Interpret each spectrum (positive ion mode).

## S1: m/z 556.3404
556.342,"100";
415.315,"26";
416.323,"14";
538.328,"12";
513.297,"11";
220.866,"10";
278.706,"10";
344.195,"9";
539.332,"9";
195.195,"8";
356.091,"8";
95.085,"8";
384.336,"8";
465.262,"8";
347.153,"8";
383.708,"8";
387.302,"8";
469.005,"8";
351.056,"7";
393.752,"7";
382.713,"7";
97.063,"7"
Ion formula probably C29H51NO7P+. A better scan would help confirm this. Observed at 8.2 min.

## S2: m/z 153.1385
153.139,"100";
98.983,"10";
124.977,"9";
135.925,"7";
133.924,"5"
Ion formula probably C9H17N2+. A better scan would help confirm this. Observed at 8.3 min.

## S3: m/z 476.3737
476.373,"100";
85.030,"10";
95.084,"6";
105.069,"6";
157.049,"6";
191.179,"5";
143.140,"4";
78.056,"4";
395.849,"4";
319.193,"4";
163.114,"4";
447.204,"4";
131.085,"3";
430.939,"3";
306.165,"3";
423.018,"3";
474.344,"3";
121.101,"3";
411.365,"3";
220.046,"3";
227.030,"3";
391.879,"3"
Ion formula probably C29H50NO4+. Observed at 8.3 min.

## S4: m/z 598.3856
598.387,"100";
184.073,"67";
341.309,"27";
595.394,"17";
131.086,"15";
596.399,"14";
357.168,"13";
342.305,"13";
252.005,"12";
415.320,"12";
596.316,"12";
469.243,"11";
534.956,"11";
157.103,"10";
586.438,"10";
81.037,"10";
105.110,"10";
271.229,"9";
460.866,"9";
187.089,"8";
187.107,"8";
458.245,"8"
Ion formula probably C32H57NO7P+. Class: Glycerophospholipids. Observed at 8.3 min.
Peak assignments: m/z 131.086 C10H11+; m/z 184.073 C5H15NO4P+; m/z 252.005 C10H7NO5P+; m/z 271.229 C19H29N+•; m/z 341.309 C24H39N+•; m/z 357.168 C17H28NO5P+•; m/z 415.320 C27H43O3+; m/z 458.245 C23H39O7P+•; m/z 598.387 precursor

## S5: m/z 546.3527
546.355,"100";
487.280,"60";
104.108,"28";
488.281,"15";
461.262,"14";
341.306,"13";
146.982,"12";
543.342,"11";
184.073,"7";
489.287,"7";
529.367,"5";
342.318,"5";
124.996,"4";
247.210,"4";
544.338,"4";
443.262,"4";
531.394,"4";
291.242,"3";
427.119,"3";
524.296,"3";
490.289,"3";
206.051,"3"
Likely the lipid LPC 18:0 (C26H54NO7P, [M+Na]+). Observed at 8.4 min.
Peak assignments: m/z 104.108 C5H14NO+; m/z 146.982 C2H5NaO4P+; m/z 341.306 C21H41O3+; m/z 461.262 C21H43NaO7P+ (C5H11N lost); m/z 487.280 C23H45NaO7P+ (C3H9N lost); m/z 546.355 precursor

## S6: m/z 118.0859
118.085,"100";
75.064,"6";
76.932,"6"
Ion formula probably C5H12NO2+. A better scan would help confirm this. Observed at 8.4 min.

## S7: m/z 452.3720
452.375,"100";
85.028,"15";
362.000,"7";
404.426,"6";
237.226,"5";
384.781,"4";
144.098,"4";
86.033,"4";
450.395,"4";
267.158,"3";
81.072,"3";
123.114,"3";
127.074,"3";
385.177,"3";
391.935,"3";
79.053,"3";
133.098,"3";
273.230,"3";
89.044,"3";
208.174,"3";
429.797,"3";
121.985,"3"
Ion formula probably C27H50NO4+. Observed at 8.4 min.

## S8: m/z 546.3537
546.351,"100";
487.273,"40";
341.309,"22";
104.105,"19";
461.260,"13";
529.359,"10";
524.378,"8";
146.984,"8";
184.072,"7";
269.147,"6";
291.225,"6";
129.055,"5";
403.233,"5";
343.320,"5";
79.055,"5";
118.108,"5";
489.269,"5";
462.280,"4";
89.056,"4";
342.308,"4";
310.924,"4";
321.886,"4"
Ion formula probably C26H54NNaO7P+. Observed at 8.5 min.

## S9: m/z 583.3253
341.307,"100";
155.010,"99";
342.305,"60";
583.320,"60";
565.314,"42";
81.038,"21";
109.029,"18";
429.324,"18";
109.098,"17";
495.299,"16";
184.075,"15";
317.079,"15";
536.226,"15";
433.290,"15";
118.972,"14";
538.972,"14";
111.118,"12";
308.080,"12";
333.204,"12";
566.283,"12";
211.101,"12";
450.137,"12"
Tentatively the lipid LPI 18:0 (C27H53O12P, [M+H-H2O]+). Observed at 8.5 min.
Peak assignments: m/z 109.029 C6H5O2+; m/z 155.010 C3H8O5P+; m/z 308.080 C15H17O5P+•; m/z 341.307 C21H41O3+; m/z 429.324 C24H45O6+; m/z 565.314 C27H50O10P+ (H2O lost); m/z 583.320 precursor

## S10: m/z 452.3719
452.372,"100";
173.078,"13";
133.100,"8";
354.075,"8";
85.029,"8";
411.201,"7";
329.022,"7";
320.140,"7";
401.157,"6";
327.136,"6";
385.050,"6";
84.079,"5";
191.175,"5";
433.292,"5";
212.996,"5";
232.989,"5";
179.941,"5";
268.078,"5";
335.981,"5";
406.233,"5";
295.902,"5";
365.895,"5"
Ion formula probably C27H50NO4+. A better scan would help confirm this. Observed at 8.5 min.

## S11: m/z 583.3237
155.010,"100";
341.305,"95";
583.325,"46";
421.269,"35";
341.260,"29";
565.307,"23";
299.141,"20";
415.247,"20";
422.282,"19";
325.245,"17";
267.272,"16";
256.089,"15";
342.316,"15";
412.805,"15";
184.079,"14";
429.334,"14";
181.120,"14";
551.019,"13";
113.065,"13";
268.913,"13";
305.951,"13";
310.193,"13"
Tentatively the lipid LPI 18:0 (C27H53O12P, [M+H-H2O]+). Observed at 8.5 min.
Peak assignments: m/z 155.010 C3H8O5P+; m/z 256.089 C19H12O+•; m/z 299.141 C15H24O4P+; m/z 310.193 C21H26O2+•; m/z 341.305 C21H41O3+; m/z 421.269 C21H42O6P+; m/z 583.325 precursor

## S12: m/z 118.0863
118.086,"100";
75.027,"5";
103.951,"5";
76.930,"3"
Ion formula probably C5H12NO2+. Observed at 8.8 min.

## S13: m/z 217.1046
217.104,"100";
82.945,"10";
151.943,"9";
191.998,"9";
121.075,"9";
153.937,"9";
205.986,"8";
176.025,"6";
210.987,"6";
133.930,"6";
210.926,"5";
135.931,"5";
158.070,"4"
Likely inorganic or metal-containing ion. A better scan would help confirm this. Observed at 8.8 min.

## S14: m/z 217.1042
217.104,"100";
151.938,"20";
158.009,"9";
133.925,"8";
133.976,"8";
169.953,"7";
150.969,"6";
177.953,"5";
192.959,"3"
Likely inorganic or metal-containing ion. A better scan would help confirm this. Observed at 8.8 min.

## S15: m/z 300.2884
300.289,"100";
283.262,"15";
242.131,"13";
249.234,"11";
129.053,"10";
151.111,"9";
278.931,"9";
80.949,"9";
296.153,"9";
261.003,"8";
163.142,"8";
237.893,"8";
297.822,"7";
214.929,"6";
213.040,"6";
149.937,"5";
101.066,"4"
Ion formula probably C18H38NO2+. Observed at 8.8 min.

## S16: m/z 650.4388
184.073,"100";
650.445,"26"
Likely the lipid PC 25:1;O (C33H64NO9P, [M+H]+). Observed at 8.9 min.
Peak assignments: m/z 184.073 C5H15NO4P+; m/z 650.445 precursor

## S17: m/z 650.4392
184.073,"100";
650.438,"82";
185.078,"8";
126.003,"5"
Likely the lipid PC 25:1;O (C33H64NO9P, [M+H]+). Observed at 8.9 min.
Peak assignments: m/z 126.003 CH4NO6+; m/z 184.073 C5H15NO4P+; m/z 650.438 precursor

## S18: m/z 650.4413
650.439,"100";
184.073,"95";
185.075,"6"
Tentatively the lipid PC 25:1;O (C33H64NO9P, [M+H]+). Observed at 8.9 min.
Peak assignments: m/z 184.073 C5H15NO4P+; m/z 650.439 precursor

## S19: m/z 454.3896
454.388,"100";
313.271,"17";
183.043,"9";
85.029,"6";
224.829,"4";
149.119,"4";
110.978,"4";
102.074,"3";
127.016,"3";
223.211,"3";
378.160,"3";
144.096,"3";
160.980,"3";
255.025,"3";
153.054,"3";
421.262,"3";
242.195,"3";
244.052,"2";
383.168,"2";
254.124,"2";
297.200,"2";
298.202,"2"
Ion formula probably C27H52NO4+. A better scan would help confirm this. Observed at 9.0 min.

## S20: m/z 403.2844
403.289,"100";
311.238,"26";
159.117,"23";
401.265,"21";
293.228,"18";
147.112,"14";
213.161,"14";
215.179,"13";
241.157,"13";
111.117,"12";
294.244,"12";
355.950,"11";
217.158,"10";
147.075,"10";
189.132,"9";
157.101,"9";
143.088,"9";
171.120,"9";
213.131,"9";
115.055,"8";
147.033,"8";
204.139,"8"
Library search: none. No formula scored well. Observed at 9.0 min.

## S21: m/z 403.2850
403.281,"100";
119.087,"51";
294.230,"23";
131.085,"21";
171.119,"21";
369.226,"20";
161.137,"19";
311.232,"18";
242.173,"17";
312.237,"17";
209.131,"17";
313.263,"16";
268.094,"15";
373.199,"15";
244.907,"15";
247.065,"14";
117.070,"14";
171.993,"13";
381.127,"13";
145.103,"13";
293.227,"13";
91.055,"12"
Ion formula probably C25H39O4+. A better scan would help confirm this. Much of the strong signal is not assigned to this ion. Observed at 9.0 min.

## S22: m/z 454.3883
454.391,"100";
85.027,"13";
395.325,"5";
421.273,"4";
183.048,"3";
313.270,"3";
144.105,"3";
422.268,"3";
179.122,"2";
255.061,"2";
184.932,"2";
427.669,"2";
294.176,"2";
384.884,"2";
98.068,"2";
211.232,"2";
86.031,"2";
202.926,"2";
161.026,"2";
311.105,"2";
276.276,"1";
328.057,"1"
Ion formula probably C27H52NO4+. Observed at 9.1 min.

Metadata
Mass spectrometer: maXis
Run details: run type: pooled QC
Data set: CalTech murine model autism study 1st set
